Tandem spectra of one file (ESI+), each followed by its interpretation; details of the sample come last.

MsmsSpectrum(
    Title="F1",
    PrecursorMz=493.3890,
    peaks=[(55.0551,41,"C4H7+"),(57.0708,45,"C4H9+"),(67.0550,32,"C5H7+"),(69.0707,71,"C5H9+"),(71.0864,35,"C5H11+"),(79.0549,36,"C6H7+"),(81.0706,76,"C6H9+"),(83.0862,62,"C6H11+"),(85.1019,22,"C6H13+"),(91.0547,13,"C7H7+"),(93.0704,100,"C7H9+"),(95.0861,68,"C7H11+"),(97.1017,29,"C7H13+"),(105.0702,14,"C8H9+"),(107.0860,65,"C8H11+"),(109.0651,12,"C7H9O+"),(109.1016,49,"C8H13+"),(111.1173,24,"C8H15+"),(119.0858,13,"C9H11+"),(121.0652,14,"C8H9O+"),(121.1015,42,"C9H13+"),(123.1173,19,"C9H15+"),(127.0755,27,"C7H11O2+"),(135.1171,37,"C10H15+"),(143.0703,21,"C7H11O3+"),(149.1325,43,"C11H17+"),(153.0912,12,"C9H13O2+"),(163.1483,40,"C12H19+"),(177.1638,16,"C13H21+"),(203.1797,15,"C15H23+"),(233.2260,12,"C17H29+"),(289.2893,79,"C21H37+"),(307.2996,65,"C21H39O+"),(317.2843,56,"C22H37O+"),(349.3100,37,"C23H41O2+"),(493.3889,16,"C30H53O5+ precursor")]
)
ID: Best ion formula, uncertain: C30H53O5+. Estimated probability 0.85. Energy setting: 27.5.

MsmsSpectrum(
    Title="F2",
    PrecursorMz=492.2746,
    peaks=[(79.0552,23,"C6H7+"),(91.0548,37,"C7H7+"),(93.0704,36,"C7H9+"),(105.0703,48,"C8H9+"),(107.0859,31,"C8H11+"),(117.0700,23,"C9H9+"),(119.0859,36,"C9H11+"),(129.0703,23,"C10H9+"),(131.0857,26,"C10H11+"),(135.0807,16,"C9H11O+"),(135.1172,28,"C10H15+"),(142.0779,27,"C11H10+•"),(143.0858,45,"C11H11+"),(145.1015,30,"C11H13+"),(155.0857,25,"C12H11+"),(156.0938,20,"C12H12+•"),(157.1014,92,"C12H13+"),(159.1171,28,"C12H15+"),(169.1014,23,"C13H13+"),(170.1091,31,"C13H14+•"),(171.1173,24,"C13H15+"),(181.1013,28,"C14H13+"),(183.1173,25,"C14H15+"),(185.1327,96,"C14H17+"),(195.1168,31,"C15H15+"),(199.1123,29,"C14H15O+"),(213.1274,49,"C15H17O+"),(227.1069,18,"C15H15O2+"),(231.1379,51,"C15H19O2+"),(245.1169,80,"C15H17O3+"),(411.2316,29),(421.2170,16,"C30H29O2+ (loss of H9NO3)"),(429.2432,31,"C29H33O3+ (loss of CH5NO2)"),(439.2276,62,"C30H31O3+ (loss of 2 H2O + NH3)"),(457.2372,88,"C30H33O4+ (loss of H2O + NH3)"),(475.2491,100,"C30H35O5+ (loss of NH3)")]
)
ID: Best ion formula, uncertain: C30H38NO5+. Estimated probability 0.59. Energy setting: 27.5.

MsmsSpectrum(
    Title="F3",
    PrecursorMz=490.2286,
    peaks=[(57.0344,10,"C3H5O+"),(71.0500,78,"C4H7O+"),(83.0499,7,"C5H7O+"),(85.0291,100,"C4H5O2+"),(111.0443,5,"C6H7O2+"),(129.0549,46,"C6H9O3+"),(147.0654,19,"C6H11O4+"),(165.0910,8,"C10H13O2+")]
)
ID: [M+NH4]+ of C22H32O11; a weak lead is Eugenol rutinoside, C=CCc1ccc(OC2OC(COC3OC(C)C(O)C(O)C3O)C(O)C(O)C2O)c(OC)c1 or something close to it. Estimated probability 0.52. Energy setting: 27.5.
Ranked candidates for C22H32O11 [M+NH4]+: Eugenol rutinoside, C=CCc1ccc(OC2OC(COC3OC(C)C(O)C(O)C3O)C(O)C(O)C2O)c(OC)c1: 0.35 | not listed: 0.65

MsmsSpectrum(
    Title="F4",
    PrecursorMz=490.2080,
    peaks=[(69.0344,9,"C4H5O+"),(85.0292,15,"C4H5O2+"),(91.0550,8,"C7H7+"),(97.0291,5,"C5H5O2+"),(105.0705,9,"C8H9+"),(115.0547,10,"C9H7+"),(121.0652,56,"C8H9O+"),(135.0807,25,"C9H11O+"),(137.0599,9,"C8H9O2+"),(143.0493,16,"C10H7O+"),(151.0758,5,"C9H11O2+"),(159.0805,8,"C11H11O+"),(160.0758,10,"C10H10NO+"),(175.0757,48,"C11H11O2+"),(178.0863,9,"C10H12NO2+"),(192.1023,21,"C11H14NO2+"),(206.0815,16,"C11H12NO3+"),(220.0972,100,"C12H14NO3+"),(223.1120,6,"C16H15O+"),(251.1067,7,"C17H15O2+"),(283.1330,19,"C18H19O3+"),(300.1598,5,"C18H22NO3+"),(328.1545,91,"C19H22NO4+")]
)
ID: Ion C25H32NO9+, likely [M+H]+ of C25H31NO9; structure open. Estimated probability 0.80. Energy setting: 27.5.

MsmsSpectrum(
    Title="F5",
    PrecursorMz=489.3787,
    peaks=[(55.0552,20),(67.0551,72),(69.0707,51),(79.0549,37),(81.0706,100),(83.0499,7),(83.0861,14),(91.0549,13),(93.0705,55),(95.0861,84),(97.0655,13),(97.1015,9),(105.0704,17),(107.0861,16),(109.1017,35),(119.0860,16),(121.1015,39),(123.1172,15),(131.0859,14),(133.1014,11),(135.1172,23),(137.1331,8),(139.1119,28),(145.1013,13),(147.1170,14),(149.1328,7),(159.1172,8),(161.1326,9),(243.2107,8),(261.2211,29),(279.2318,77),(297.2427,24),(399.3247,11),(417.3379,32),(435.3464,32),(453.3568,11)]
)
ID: By mass alone: 161.1326 C12H17+, 159.1172 C12H15+, 149.1328 C11H17+, 147.1170 C11H15+, 145.1013 C11H13+, 139.1119 C9H15O+, 137.1331 C10H17+, 135.1172 C10H15+, 133.1014 C10H13+, 131.0859 C10H11+, 123.1172 C9H15+, 121.1015 C9H13+, 119.0860 C9H11+, 109.1017 C8H13+, 107.0861 C8H11+, 105.0704 C8H9+, 97.1015 C7H13+, 97.0655 C6H9O+, 95.0861 C7H11+, 93.0705 C7H9+, 91.0549 C7H7+, 83.0861 C6H11+. Energy setting: 27.5.

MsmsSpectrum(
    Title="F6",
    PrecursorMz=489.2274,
    peaks=[(91.0548,14,"C7H7+"),(105.0703,17,"C8H9+"),(129.0703,14,"C10H9+"),(131.0858,11,"C10H11+"),(141.0698,11,"C11H9+"),(143.0854,21,"C11H11+"),(147.0804,21,"C10H11O+"),(155.0860,15,"C12H11+"),(157.1012,14,"C12H13+"),(165.0698,13,"C13H9+"),(169.1016,15,"C13H13+"),(171.0808,27,"C12H11O+"),(173.0966,11,"C12H13O+"),(181.1013,13,"C14H13+"),(183.0804,12,"C13H11O+"),(184.0885,12,"C13H12O+•"),(185.0959,24,"C13H13O+"),(187.1119,12,"C13H15O+"),(195.0810,14,"C14H11O+"),(197.0962,40,"C14H13O+"),(199.1119,26,"C14H15O+"),(208.0883,11,"C15H12O+•"),(209.0962,13,"C15H13O+"),(211.1119,29,"C15H15O+"),(213.1278,16,"C15H17O+"),(223.1117,22,"C16H15O+"),(227.1067,17,"C15H15O2+"),(239.1075,13,"C16H15O2+"),(241.1220,14,"C16H17O2+"),(243.1013,22,"C15H15O3+"),(245.1174,74,"C15H17O3+"),(257.1182,11,"C16H17O3+"),(259.1331,100,"C16H19O3+"),(425.2137,10),(443.2216,73,"C29H31O4+ (loss of CH2O2)"),(489.2274,66,"C30H33O6+ precursor")]
)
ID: Best ion formula, uncertain: C30H33O6+. Estimated probability 0.82. Energy setting: 27.5.

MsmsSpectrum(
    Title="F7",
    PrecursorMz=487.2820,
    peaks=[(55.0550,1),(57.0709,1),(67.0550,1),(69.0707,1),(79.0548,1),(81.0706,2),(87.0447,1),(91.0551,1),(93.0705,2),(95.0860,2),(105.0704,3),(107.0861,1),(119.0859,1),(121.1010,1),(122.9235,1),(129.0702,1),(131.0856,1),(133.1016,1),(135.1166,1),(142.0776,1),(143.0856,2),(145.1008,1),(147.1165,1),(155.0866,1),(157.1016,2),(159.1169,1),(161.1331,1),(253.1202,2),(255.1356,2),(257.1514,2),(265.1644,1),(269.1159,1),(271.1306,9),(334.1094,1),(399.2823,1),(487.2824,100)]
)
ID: Formula candidates: C25H44O7P+ (score 0.61, explains 86%). The first would be C25H43O7P as [M+H]+. Assuming C25H44O7P+: peaks explained: 271.1306 C10H24O6P+, 269.1159 C10H22O6P+, 257.1514 C10H26O5P+, 255.1356 C10H24O5P+, 253.1202 C10H22O5P+, 161.1331 C12H17+, 159.1169 C12H15+, 157.1016 C12H13+, 155.0866 C12H11+, 147.1165 C11H15+, 145.1008 C11H13+, 143.0856 C11H11+, 135.1166 C10H15+, 133.1016 C10H13+, 131.0856 C10H11+, 129.0702 C10H9+, 121.1010 C9H13+, 119.0859 C9H11+, 107.0861 C8H11+, 105.0704 C8H9+, 95.0860 C7H11+, 93.0705 C7H9+, 91.0551 C7H7+, 87.0447 C4H7O2+, 81.0706 C6H9+, 79.0548 C6H7+, 69.0707 C5H9+, 67.0550 C5H7+, 57.0709 C4H9+, 55.0550 C4H7+. Energy setting: 27.5.

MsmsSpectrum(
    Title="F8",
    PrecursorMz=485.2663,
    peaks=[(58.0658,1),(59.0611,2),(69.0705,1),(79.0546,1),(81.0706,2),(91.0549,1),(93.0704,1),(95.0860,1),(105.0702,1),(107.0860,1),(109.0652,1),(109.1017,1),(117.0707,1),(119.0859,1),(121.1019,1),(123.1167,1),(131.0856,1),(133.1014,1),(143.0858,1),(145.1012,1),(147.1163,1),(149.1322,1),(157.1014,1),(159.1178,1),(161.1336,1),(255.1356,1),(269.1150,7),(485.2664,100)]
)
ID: By mass alone: 157.1014 C12H13+, 145.1012 C11H13+, 143.0858 C11H11+, 133.1014 C10H13+, 131.0856 C10H11+, 123.1167 C9H15+, 121.1019 C9H13+, 119.0859 C9H11+, 109.1017 C8H13+, 109.0652 C7H9O+, 107.0860 C8H11+, 105.0702 C8H9+, 95.0860 C7H11+, 93.0704 C7H9+, 91.0549 C7H7+, 79.0546 C6H7+, 69.0705 C5H9+. Formula candidates: C25H42O7P+ (score 0.43, explains 76%). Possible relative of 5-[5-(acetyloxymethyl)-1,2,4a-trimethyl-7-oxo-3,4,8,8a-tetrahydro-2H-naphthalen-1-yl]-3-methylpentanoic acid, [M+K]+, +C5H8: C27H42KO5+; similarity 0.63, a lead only. Energy setting: 27.5.

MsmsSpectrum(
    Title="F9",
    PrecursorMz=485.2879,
    peaks=[(55.0550,6,"C4H7+"),(57.0343,6,"C3H5O+"),(57.0708,27,"C4H9+"),(67.0551,10,"C5H7+"),(69.0708,8,"C5H9+"),(71.0864,18,"C5H11+"),(79.0550,9,"C6H7+"),(81.0706,20,"C6H9+"),(83.0861,7,"C6H11+"),(85.1018,8,"C6H13+"),(91.0550,9,"C7H7+"),(93.0707,9,"C7H9+"),(95.0861,17,"C7H11+"),(97.1017,4,"C7H13+"),(98.9847,27,"H4O4P+"),(105.0704,20,"C8H9+"),(107.0861,8,"C8H11+"),(109.1016,12,"C8H13+"),(119.0860,11,"C9H11+"),(121.1012,5,"C9H13+"),(131.0859,5,"C10H11+"),(133.1014,14,"C10H13+"),(135.1172,4,"C10H15+"),(145.1017,8,"C11H13+"),(147.1166,6,"C11H15+"),(155.0105,12,"C3H8O5P+"),(157.1015,5,"C12H13+"),(159.1173,10,"C12H15+"),(161.1324,5,"C12H17+"),(201.1637,5,"C15H21+"),(203.1797,5,"C15H23+"),(313.2739,100,"C19H37O3+"),(449.2661,5,"C22H42O7P+ (loss of 2 H2O)")]
)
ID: Tentatively the lipid LPG 16:0 (C22H45O9P, [M+H]+). Estimated probability 0.64. Energy setting: 27.5.

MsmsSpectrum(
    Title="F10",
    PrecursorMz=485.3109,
    peaks=[(55.0186,13,"C3H3O+"),(55.0551,29,"C4H7+"),(67.0551,92,"C5H7+"),(69.0343,46,"C4H5O+"),(69.0707,32,"C5H9+"),(79.0550,41,"C6H7+"),(81.0342,29,"C5H5O+"),(81.0706,100,"C6H9+"),(83.0498,26,"C5H7O+"),(83.0862,18,"C6H11+"),(85.0290,21,"C4H5O2+"),(91.0548,29,"C7H7+"),(93.0705,45,"C7H9+"),(95.0499,20,"C6H7O+"),(95.0861,79,"C7H11+"),(97.0289,48,"C5H5O2+"),(105.0703,25,"C8H9+"),(107.0859,25,"C8H11+"),(109.0286,20,"C6H5O2+"),(109.1015,37,"C8H13+"),(111.0445,26,"C6H7O2+"),(119.0860,23,"C9H11+"),(121.1016,23,"C9H13+"),(123.0446,16,"C7H7O2+"),(123.1171,17,"C9H15+"),(127.0391,25,"C6H7O3+"),(131.0857,14,"C10H11+"),(133.1015,26,"C10H13+"),(135.1169,13,"C10H15+"),(139.0393,23,"C7H7O3+"),(145.1010,13,"C11H13+"),(147.1169,15,"C11H15+"),(149.1327,13,"C11H17+"),(159.1173,14,"C12H15+"),(169.0500,19,"C8H9O4+"),(279.2321,42,"C18H31O2+")]
)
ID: Best ion formula, uncertain: C26H45O8+. Estimated probability 0.81. Energy setting: 27.5.

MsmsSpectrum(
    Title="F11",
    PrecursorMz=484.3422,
    peaks=[(57.0708,64,"C4H9+"),(67.0549,31,"C5H7+"),(69.0707,30,"C5H9+"),(70.0659,48,"C4H8N+"),(71.0862,21,"C5H11+"),(81.0706,36,"C6H9+"),(83.0864,17,"C6H11+"),(88.0764,80,"C4H10NO+"),(91.0550,16,"C7H7+"),(93.0704,39,"C7H9+"),(95.0861,42,"C7H11+"),(102.0917,48,"C5H12NO+"),(105.0703,66,"C8H9+"),(107.0860,50,"C8H11+"),(109.1017,36,"C8H13+"),(119.0857,43,"C9H11+"),(123.1170,14,"C9H15+"),(133.1015,26,"C10H13+"),(147.1168,38,"C11H15+"),(157.1011,25,"C12H13+"),(159.1170,18,"C12H15+"),(161.1323,22,"C12H17+"),(163.1483,21,"C12H19+"),(168.0932,16,"C13H12+•"),(173.1327,19,"C13H17+"),(183.1175,39,"C14H15+"),(200.2011,76,"C12H26NO+"),(201.1278,16,"C14H17O+"),(203.1794,64,"C15H23+"),(211.1122,32,"C15H15O+"),(221.1906,20,"C15H25O+"),(228.2320,100,"C14H30NO+"),(229.1227,27,"C15H17O2+"),(247.1340,73,"C15H19O3+"),(283.2631,87,"C18H35O2+"),(311.2951,63,"C20H39O2+")]
)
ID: Best ion formula, uncertain: C30H46NO4+. Estimated probability 0.81. Energy setting: 27.5.

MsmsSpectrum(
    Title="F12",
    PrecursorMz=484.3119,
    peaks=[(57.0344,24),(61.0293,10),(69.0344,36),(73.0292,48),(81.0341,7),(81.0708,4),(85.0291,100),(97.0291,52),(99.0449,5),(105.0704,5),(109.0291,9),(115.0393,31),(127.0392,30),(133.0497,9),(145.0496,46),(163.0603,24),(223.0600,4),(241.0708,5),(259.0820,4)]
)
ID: By mass alone: 163.0603 C6H11O5+, 145.0496 C6H9O4+, 133.0497 C5H9O4+, 127.0392 C6H7O3+, 115.0393 C5H7O3+, 109.0291 C6H5O2+, 97.0291 C5H5O2+, 81.0341 C5H5O+. Commonly read as 163.0603 (hexose oxonium), though other structures fit. Energy setting: 27.5.

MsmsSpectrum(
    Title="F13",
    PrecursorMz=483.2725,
    peaks=[(55.0552,30,"C4H7+"),(57.0344,12,"C3H5O+"),(57.0708,12,"C4H9+"),(67.0551,23,"C5H7+"),(69.0707,41,"C5H9+"),(69.9182,12),(79.0553,21,"C6H7+"),(81.0707,41,"C6H9+"),(83.0862,30,"C6H11+"),(91.0548,25,"C7H7+"),(93.0706,34,"C7H9+"),(95.0860,33,"C7H11+"),(97.1017,16,"C7H13+"),(98.9847,16,"H4O4P+"),(105.0704,44,"C8H9+"),(107.0860,38,"C8H11+"),(109.1017,19,"C8H13+"),(117.0703,21,"C9H9+"),(119.0861,47,"C9H11+"),(121.1011,23,"C9H13+"),(131.0859,34,"C10H11+"),(133.1015,24,"C10H13+"),(135.1172,12,"C10H15+"),(143.0862,24,"C11H11+"),(145.1017,32,"C11H13+"),(147.1172,18,"C11H15+"),(157.1013,22,"C12H13+"),(159.1173,44,"C12H15+"),(161.1331,13,"C12H17+"),(171.1171,11,"C13H15+"),(173.1329,14,"C13H17+"),(201.1640,32,"C15H21+"),(203.1795,14,"C15H23+"),(311.2585,100,"C19H35O3+"),(447.2893,12),(465.2976,17)]
)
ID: Best ion formula, uncertain: C22H44O9P+. This spectrum alone may not be enough to confirm it. Estimated probability 0.66. Energy setting: 27.5.

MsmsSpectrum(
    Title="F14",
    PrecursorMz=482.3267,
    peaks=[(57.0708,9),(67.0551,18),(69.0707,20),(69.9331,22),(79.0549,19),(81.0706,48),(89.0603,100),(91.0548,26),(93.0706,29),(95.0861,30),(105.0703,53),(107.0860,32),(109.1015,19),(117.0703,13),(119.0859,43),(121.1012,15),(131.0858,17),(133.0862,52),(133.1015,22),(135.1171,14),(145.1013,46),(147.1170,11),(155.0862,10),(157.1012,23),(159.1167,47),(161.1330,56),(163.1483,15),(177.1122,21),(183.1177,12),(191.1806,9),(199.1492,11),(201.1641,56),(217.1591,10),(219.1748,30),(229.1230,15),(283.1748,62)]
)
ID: By mass alone: 163.1483 C12H19+, 161.1330 C12H17+, 157.1012 C12H13+, 155.0862 C12H11+, 147.1170 C11H15+, 145.1013 C11H13+, 135.1171 C10H15+, 133.1015 C10H13+, 133.0862 C6H13O3+, 131.0858 C10H11+, 121.1012 C9H13+, 119.0859 C9H11+, 117.0703 C9H9+, 109.1015 C8H13+, 107.0860 C8H11+, 105.0703 C8H9+, 95.0861 C7H11+, 93.0706 C7H9+, 91.0548 C7H7+, 89.0603 C4H9O2+. Commonly read as 133.0862 (polyethylene glycol unit), 91.0548 (benzyl or tropylium), 89.0603 (polyethylene glycol unit), though other structures fit. Energy setting: 27.5.

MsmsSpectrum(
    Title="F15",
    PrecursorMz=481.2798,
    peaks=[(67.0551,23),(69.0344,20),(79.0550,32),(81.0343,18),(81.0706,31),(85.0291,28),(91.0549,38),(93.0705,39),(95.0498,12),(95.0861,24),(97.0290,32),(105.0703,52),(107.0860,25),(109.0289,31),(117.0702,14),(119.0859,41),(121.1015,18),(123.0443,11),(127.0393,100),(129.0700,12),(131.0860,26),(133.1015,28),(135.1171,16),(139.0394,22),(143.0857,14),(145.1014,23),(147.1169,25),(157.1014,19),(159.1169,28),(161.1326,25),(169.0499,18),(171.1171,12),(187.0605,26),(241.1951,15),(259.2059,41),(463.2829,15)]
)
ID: Formula candidates: C26H41O8+ (score 0.81, explains 86%). The first would be C26H40O8 as [M+H]+. Assuming C26H41O8+: peaks explained: 259.2059 C18H27O+, 241.1951 C18H25+, 187.0605 C8H11O5+, 171.1171 C13H15+, 169.0499 C8H9O4+, 161.1326 C12H17+, 159.1169 C12H15+, 157.1014 C12H13+, 147.1169 C11H15+, 145.1014 C11H13+, 143.0857 C11H11+, 139.0394 C7H7O3+, 135.1171 C10H15+, 133.1015 C10H13+, 131.0860 C10H11+, 129.0700 C10H9+, 127.0393 C6H7O3+, 123.0443 C7H7O2+, 121.1015 C9H13+, 119.0859 C9H11+, 117.0702 C9H9+, 109.0289 C6H5O2+, 107.0860 C8H11+, 105.0703 C8H9+, 97.0290 C5H5O2+, 95.0861 C7H11+, 95.0498 C6H7O+, 93.0705 C7H9+, 91.0549 C7H7+, 85.0291 C4H5O2+, 81.0706 C6H9+, 81.0343 C5H5O+, 79.0550 C6H7+, 69.0344 C4H5O+, 67.0551 C5H7+. Energy setting: 27.5.

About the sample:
Organism listed for the study: Laurus nobilis
MS platform: Q Exactive
Title: Reference metabolome of Laurus nobilis, several tissues, redundant spectra removed
